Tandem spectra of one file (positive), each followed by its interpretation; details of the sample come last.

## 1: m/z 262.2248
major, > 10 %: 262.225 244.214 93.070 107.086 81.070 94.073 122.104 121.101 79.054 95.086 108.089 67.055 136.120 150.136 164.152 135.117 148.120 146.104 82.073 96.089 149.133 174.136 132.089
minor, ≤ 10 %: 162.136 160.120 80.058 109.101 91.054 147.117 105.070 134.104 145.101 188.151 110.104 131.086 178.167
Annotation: Neutral losses: H2O to 244.214. By mass alone: 109.101 C8H13+, 95.086 C7H11+, 81.070 C6H9+, 67.055 C5H7+. No formula scored well. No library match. Retention 5.9 min.

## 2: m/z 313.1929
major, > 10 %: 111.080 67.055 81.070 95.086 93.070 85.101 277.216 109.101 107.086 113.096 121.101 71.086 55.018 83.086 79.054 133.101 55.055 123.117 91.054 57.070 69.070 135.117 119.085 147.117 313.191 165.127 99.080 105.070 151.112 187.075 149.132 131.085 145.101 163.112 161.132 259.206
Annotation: Neutral losses: HCl to 277.216. By mass alone: 165.127 C11H17O+, 163.112 C11H15O+, 161.132 C12H17+, 151.112 C10H15O+, 149.132 C11H17+, 123.117 C9H15+, 119.085 C9H11+, 113.096 C7H13O+, 111.080 C7H11O+, 109.101 C8H13+, 107.086 C8H11+, 105.070 C8H9+, 99.080 C6H11O+, 95.086 C7H11+, 93.070 C7H9+, 91.054 C7H7+, 85.101 C6H13+, 83.086 C6H11+, 81.070 C6H9+, 79.054 C6H7+, 71.086 C5H11+, 69.070 C5H9+, 67.055 C5H7+. No formula scored well. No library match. Retention 5.9 min.

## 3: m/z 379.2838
major, > 10 %: 287.237 [C20H31O+ (C3H8O3 lost)] 81.070 [C6H9+] 121.101 95.086 [C7H11+] 379.286 [C23H39O4+ (precursor)] 119.086 [C9H11+] 93.070 [C7H9+] 133.101 269.226 [C20H29+ (C3H10O4 lost)] 147.117 161.132 [C12H17+] 107.086 [C8H11+] 67.055 [C5H7+] 135.117 203.179 [C15H23+ (C8H16O4 lost)] 175.148 [C13H19+] 109.101 [C8H13+] 105.070 [C8H9+] 171.117 [C13H15+] 79.054 [C6H7+] 91.054 [C7H7+] 149.132 [C11H17+] 69.070 [C5H9+] 185.132 [C14H17+ (C9H22O4 lost)] 163.148 [C12H19+] 131.086 83.086 [C6H11+] 145.101 189.164 [C14H21+ (C9H18O4 lost)] 245.227 [C18H29+ (C5H10O4 lost)] 361.310 173.132 [C13H17+] 159.117 [C12H15+] 177.164 [C13H21+] 259.241 [C19H31+ (C4H8O4 lost)] 199.148 [C15H19+ (C8H20O4 lost)]
Annotation: Ion C23H39O4+, likely [M+H]+ of C23H38O4; structure open. Class: Glycerolipids. Retention 5.9 min.

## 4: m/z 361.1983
major, > 10 %: 361.198 [C19H30NaO5+ (precursor)] 275.162 [C15H24NaO3+ (C4H6O2 lost)] 237.110 [C11H18NaO4+ (C8H12O lost)]
minor, ≤ 10 %: 95.086 [C7H11+] 81.070 [C6H9+] 329.138 67.055 [C5H7+] 105.070 [C8H9+] 121.101 93.070 [C7H9+] 133.101 109.101 [C8H13+] 107.086 [C8H11+] 79.054 [C6H7+] 135.117 119.085 [C9H11+] 147.117 155.034 [C7H7O4+] 69.070 [C5H9+] 145.101 131.085 161.132 [C12H17+] 173.132 [C13H17+ (C6H13NaO5 lost)] 83.086 [C6H11+] 91.054 [C7H7+] 159.117 [C12H15+] 97.101 [C7H13+] 57.034 [C3H5O+] 149.132 [C11H17+] 230.961 175.148 55.055 187.148 109.026 123.117 97.065
Annotation: Ion formula probably C19H30NaO5+. This ion alone may not settle the call. Retention 5.8 min.

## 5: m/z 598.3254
major, > 10 %: 263.237 [C18H31O+] 245.226 [C18H29+] 95.086 [C7H11+] 81.070 [C6H9+] 337.274 [C21H37O3+] 109.101 [C8H13+] 67.055 [C5H7+] 121.101 123.117 [C9H15+] 161.132 [C12H17+] 149.133 [C11H17+] 83.086 [C6H11+] 133.101 163.148 [C12H19+] 175.148 [C13H19+] 97.101 [C7H13+] 135.117 147.117 107.086 [C8H11+] 165.164 [C12H21+] 93.070 [C7H9+] 69.070 [C5H9+] 137.132 [C10H17+] 119.086 [C9H11+] 57.070 [C4H9+] 189.164 [C14H21+] 179.179 [C13H23+] 151.148 [C11H19+]
minor, ≤ 10 %: 111.117 [C8H15+] 91.054 [C7H7+] 55.055 [C4H7+] 71.086 [C5H11+] 79.054 [C6H7+] 97.065 [C6H9O+] 105.070 [C8H9+] 111.081 [C7H11O+]
Annotation: A weak lead: SQMG 18:2, C27H48O11S, [M+NH4]+. Retention 5.8 min.

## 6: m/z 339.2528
major, > 10 %: 285.039 293.211 [C18H29O3+ (C2H6O lost)] 81.070 [C6H9+] 95.086 [C7H11+] 109.101 [C8H13+] 293.175 303.049 67.055 [C5H7+] 71.086 [C5H11+] 151.112 [C10H15O+ (C10H20O3 lost)] 107.086 [C8H11+] 99.080 [C6H11O+] 93.070 [C7H9+] 275.200 [C18H27O2+ (C2H8O2 lost)] 97.101 [C7H13+] 83.086 [C6H11+] 125.096 [C8H13O+] 55.055 [C4H7+] 119.085 [C9H11+] 289.180 163.111 [C11H15O+ (C9H20O3 lost)] 69.070 [C5H9+]
minor, ≤ 10 %: 79.054 [C6H7+] 109.065 [C7H9O+] 57.034 [C3H5O+] 139.112 [C9H15O+] 121.101 133.101 177.127 [C12H17O+ (C8H18O3 lost)] 97.065 [C6H9O+] 159.080 [C11H11O+ (C9H24O3 lost)] 123.081 [C8H11O+] 91.054 [C7H7+] 191.143 [C13H19O+ (C7H16O3 lost)] 135.080 [C9H11O+] 161.096 [C11H13O+ (C9H22O3 lost)]
Annotation: Ion formula C20H35O4+; adduct and structure open. Retention 5.8 min.

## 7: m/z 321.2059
major, > 10 %: 163.075 [C10H11O2+ (C9H18O2 lost)] 289.179 [C18H25O3+ (CH4O lost)] 321.206 [C19H29O4+ (precursor)] 233.153 [C15H21O2+ (C4H8O2 lost)] 219.138 [C14H19O2+ (C5H10O2 lost)] 81.070 [C6H9+] 107.085 [C8H11+] 125.096 [C8H13O+ (C11H16O3 lost)] 67.055 [C5H7+] 95.085 [C7H11+] 93.070 [C7H9+] 95.049 [C6H7O+] 97.101 [C7H13+] 151.112 [C10H15O+ (C9H14O3 lost)] 109.101 [C8H13+] 137.096 [C9H13O+ (C10H16O3 lost)] 135.080 [C9H11O+ (C10H18O3 lost)] 131.085 275.201 [C18H27O2+ (CH2O2 lost)] 71.049 [C4H7O+] 79.054 [C6H7+] 119.085 [C9H11+] 105.070 [C8H9+] 83.086 [C6H11+] 203.127 [C10H19O4+ (C9H10 lost)] 145.101 123.080 [C8H11O+ (C11H18O3 lost)] 121.065 [C8H9O+] 57.034 [C3H5O+] 107.049 [C7H7O+] 55.055 [C4H7+] 177.127 [C12H17O+ (C7H12O3 lost)] 159.080 [C11H11O+ (C8H18O3 lost)] 251.164 [C15H23O3+ (C4H6O lost)] 121.101 91.054 [C7H7+]
Annotation: A weak lead: FA 18:5;O2 methyl ester, C19H28O4, [M+H]+. Retention 5.8 min.

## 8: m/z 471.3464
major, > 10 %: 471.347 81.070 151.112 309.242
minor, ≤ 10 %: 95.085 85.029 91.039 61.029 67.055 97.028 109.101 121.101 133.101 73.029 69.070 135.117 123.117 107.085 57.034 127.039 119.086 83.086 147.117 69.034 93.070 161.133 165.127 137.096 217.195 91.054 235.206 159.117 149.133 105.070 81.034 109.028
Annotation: Ranked ion formulas (unconfirmed): C30H47O4+ (score 0.85, explains 96%). Assuming C30H47O4+: peaks explained: 309.242 C19H33O3+, 235.206 C16H27O+, 217.195 C16H25+, 165.127 C11H17O+, 161.133 C12H17+, 159.117 C12H15+, 151.112 C10H15O+, 149.133 C11H17+, 137.096 C9H13O+, 127.039 C6H7O3+, 123.117 C9H15+, 119.086 C9H11+, 109.101 C8H13+, 109.028 C6H5O2+, 107.085 C8H11+, 105.070 C8H9+, 97.028 C5H5O2+, 95.085 C7H11+, 93.070 C7H9+, 91.054 C7H7+, 91.039 C3H7O3+, 85.029 C4H5O2+, 83.086 C6H11+, 81.070 C6H9+, 81.034 C5H5O+, 73.029 C3H5O2+, 69.070 C5H9+, 69.034 C4H5O+, 67.055 C5H7+, 61.029 C2H5O2+, 57.034 C3H5O+. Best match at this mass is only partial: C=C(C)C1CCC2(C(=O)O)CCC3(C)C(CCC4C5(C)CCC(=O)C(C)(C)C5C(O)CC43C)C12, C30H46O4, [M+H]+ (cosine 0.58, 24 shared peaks). Retention 5.8 min.

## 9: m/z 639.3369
major, > 10 %: 97.028 [C5H5O2+] 69.034 [C4H5O+] 127.039 [C6H7O3+] 81.034 [C5H5O+] 85.028 [C4H5O2+] 173.044 [C7H9O5+] 109.028 [C6H5O2+] 81.070 [C6H9+] 67.055 [C5H7+] 95.085 [C7H11+] 125.023 [C6H5O3+] 93.070 [C7H9+] 99.044 [C5H7O2+] 335.258 [C21H35O3+] 121.101 111.044 [C6H7O2+] 79.054 [C6H7+] 107.086 [C8H11+] 101.023 [C4H5O3+] 115.039 [C5H7O3+] 169.049 [C8H9O4+] 57.034 [C3H5O+] 109.101 [C8H13+] 135.117 95.049 [C6H7O+] 123.044 [C7H7O2+] 131.085 73.029 [C3H5O2+] 83.049 [C5H7O+] 119.085 [C9H11+] 133.101 91.054 [C7H7+]
minor, ≤ 10 %: 261.221 [C18H29O+] 103.039 [C4H7O3+] 187.060 [C8H11O5+] 55.055 [C4H7+]
Annotation: Ion formula probably C33H51O12+. This ion alone may not settle the call. Retention 5.9 min.

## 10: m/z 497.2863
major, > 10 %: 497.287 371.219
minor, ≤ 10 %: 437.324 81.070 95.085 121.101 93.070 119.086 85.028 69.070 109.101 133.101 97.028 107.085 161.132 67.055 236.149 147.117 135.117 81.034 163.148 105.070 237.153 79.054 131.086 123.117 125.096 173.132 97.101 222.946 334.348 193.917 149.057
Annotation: By mass alone: 95.085 C7H11+, 81.070 C6H9+. Ranked ion formulas (unconfirmed): C23H46O9P+ (score 0.18, explains 82%). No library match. Retention 5.9 min.

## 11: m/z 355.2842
major, > 10 %: 81.070 [C6H9+] 95.086 [C7H11+] 263.237 [C18H31O+ (C3H8O3 lost)] 245.226 [C18H29+ (C3H10O4 lost)] 109.101 [C8H13+] 67.055 [C5H7+] 69.070 [C5H9+] 83.086 [C6H11+] 121.101 123.117 [C9H15+] 337.273 [C21H37O3+ (H2O lost)] 97.101 [C7H13+] 163.148 [C12H19+ (C9H20O4 lost)] 149.132 [C11H17+] 133.101 107.086 [C8H11+] 93.070 [C7H9+] 135.117 161.132 [C12H17+ (C9H22O4 lost)] 175.148 [C13H19+ (C8H20O4 lost)] 147.117 55.055 [C4H7+] 57.070 [C4H9+] 119.085 [C9H11+] 137.132 [C10H17+] 79.054 [C6H7+] 91.054 [C7H7+] 105.070 [C8H9+] 111.117 [C8H15+] 355.285 [C21H39O4+ (precursor)] 151.148 [C11H19+] 165.164 [C12H21+ (C9H18O4 lost)] 57.034 [C3H5O+] 189.164 [C14H21+ (C7H18O4 lost)] 97.065 [C6H9O+]
minor, ≤ 10 %: 71.086 [C5H11+]
Annotation: Ion C21H39O4+, likely [M+H]+ of C21H38O4; structure open. Retention 5.8 min.

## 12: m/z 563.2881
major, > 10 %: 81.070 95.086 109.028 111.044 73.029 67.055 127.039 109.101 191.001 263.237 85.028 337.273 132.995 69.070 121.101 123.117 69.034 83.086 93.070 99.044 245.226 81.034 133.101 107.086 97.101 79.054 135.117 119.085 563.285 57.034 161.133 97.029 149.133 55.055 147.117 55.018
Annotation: Ranked ion formulas (unconfirmed): C27H47O10S+ (score 0.78, explains 100%). If right, neutral C27H46O10S, [M+H]+. Assuming C27H47O10S+: fragments: 337.273 C21H37O3+, 263.237 C18H31O+, 245.226 C18H29+, 191.001 C6H7O5S+, 161.133 C12H17+, 149.133 C11H17+, 132.995 C4H5O3S+, 127.039 C6H7O3+, 123.117 C9H15+, 119.085 C9H11+, 111.044 C6H7O2+, 109.101 C8H13+, 109.028 C6H5O2+, 107.086 C8H11+, 99.044 C5H7O2+, 97.101 C7H13+, 97.029 C5H5O2+, 95.086 C7H11+, 93.070 C7H9+, 85.028 C4H5O2+, 83.086 C6H11+, 81.070 C6H9+, 81.034 C5H5O+, 79.054 C6H7+, 73.029 C3H5O2+, 69.070 C5H9+, 69.034 C4H5O+, 67.055 C5H7+, 57.034 C3H5O+, 55.055 C4H7+, 55.018 C3H3O+. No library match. Retention 5.8 min.

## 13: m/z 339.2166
major, > 10 %: 285.039 81.070 [C6H9+] 95.085 [C7H11+] 293.175 [C17H25O4+ (C2H6O lost)] 67.055 [C5H7+] 289.180 [C18H25O3+ (CH6O2 lost)] 109.101 [C8H13+] 57.034 [C3H5O+] 69.070 [C5H9+] 97.101 [C7H13+] 83.086 [C6H11+] 303.049 159.080 [C11H11O+ (C8H20O4 lost)] 107.085 [C8H11+] 93.070 [C7H9+] 96.089 55.055 [C4H7+] 271.169 [C18H23O2+ (CH8O3 lost)] 293.211 [C18H29O3+ (CH2O2 lost)] 121.101 233.153 [C15H21O2+ (C4H10O3 lost)] 125.060 [C7H9O2+] 97.065 [C6H9O+] 119.086 [C9H11+] 123.080 [C8H11O+] 125.096 [C8H13O+] 82.073 79.054 [C6H7+] 135.080 [C9H11O+] 71.086 [C5H11+] 99.080 [C6H11O+] 133.101 151.112 [C10H15O+ (C9H16O4 lost)] 135.117
minor, ≤ 10 %: 91.054 [C7H7+] 57.070 [C4H9+]
Annotation: Ion C19H31O5+, likely [M+H]+ of C19H30O5; structure open. Retention 5.8 min.

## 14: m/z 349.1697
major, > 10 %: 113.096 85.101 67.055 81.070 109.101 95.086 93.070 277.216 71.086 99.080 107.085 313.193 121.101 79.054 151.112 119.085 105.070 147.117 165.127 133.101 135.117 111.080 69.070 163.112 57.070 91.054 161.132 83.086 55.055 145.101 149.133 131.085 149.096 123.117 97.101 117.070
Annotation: Neutral losses: HCl to 313.193. By mass alone: 165.127 C11H17O+, 163.112 C11H15O+, 151.112 C10H15O+, 149.133 C11H17+, 149.096 C10H13O+, 123.117 C9H15+, 119.085 C9H11+, 117.070 C9H9+, 113.096 C7H13O+, 111.080 C7H11O+, 109.101 C8H13+, 107.085 C8H11+, 105.070 C8H9+, 99.080 C6H11O+, 97.101 C7H13+, 95.086 C7H11+, 93.070 C7H9+, 91.054 C7H7+, 85.101 C6H13+, 83.086 C6H11+, 81.070 C6H9+, 79.054 C6H7+, 71.086 C5H11+, 69.070 C5H9+, 67.055 C5H7+. No formula scored well. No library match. Retention 5.9 min.

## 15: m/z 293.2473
major, > 10 %: 95.086 [C7H11+ (C12H22O2 lost)] 81.070 [C6H9+] 151.112 [C10H15O+ (C9H18O lost)] 67.055 [C5H7+] 109.101 [C8H13+ (C11H20O2 lost)] 293.247 [C19H33O2+ (precursor)] 95.049 [C6H7O+ (C13H26O lost)] 93.070 [C7H9+] 275.201 107.085 [C8H11+ (C11H22O2 lost)] 123.117 [C9H15+ (C10H18O2 lost)] 137.132 [C10H17+ (C9H16O2 lost)] 177.127 [C12H17O+ (C7H16O lost)] 121.101 149.096 [C10H13O+ (C9H20O lost)] 163.112 [C11H15O+ (C8H18O lost)] 133.101 173.132 55.055 [C4H7+] 119.086 [C9H11+ (C10H22O2 lost)] 71.086 [C5H11+] 79.054 [C6H7+] 159.117 [C12H15+ (C7H18O2 lost)] 69.070 [C5H9+] 137.096 [C9H13O+ (C10H20O lost)] 99.080 [C6H11O+ (C13H22O lost)] 135.117 131.085 83.086 [C6H11+] 105.070 [C8H9+ (C11H24O2 lost)] 91.054 [C7H7+] 149.133 [C11H17+ (C8H16O2 lost)] 191.143 [C13H19O+ (C6H14O lost)] 145.101
minor, ≤ 10 %: 123.080 [C8H11O+ (C11H22O lost)] 151.148 [C11H19+ (C8H14O2 lost)]
Annotation: A weak lead: FA 18:3 methyl ester, C19H32O2, [M+H]+. Retention 5.8 min.

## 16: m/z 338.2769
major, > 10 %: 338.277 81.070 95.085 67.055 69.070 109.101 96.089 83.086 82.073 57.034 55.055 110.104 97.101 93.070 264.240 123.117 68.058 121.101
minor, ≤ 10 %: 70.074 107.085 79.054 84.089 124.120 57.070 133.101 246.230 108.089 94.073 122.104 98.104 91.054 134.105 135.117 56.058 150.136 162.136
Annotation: A weak lead: MG O-18:4, C21H36O3, [M+H]+. What was isolated is the M+1 isotope of that ion. Retention 5.8 min.

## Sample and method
Source given for the study: environmental samples
MS platform: Q Exactive
Method: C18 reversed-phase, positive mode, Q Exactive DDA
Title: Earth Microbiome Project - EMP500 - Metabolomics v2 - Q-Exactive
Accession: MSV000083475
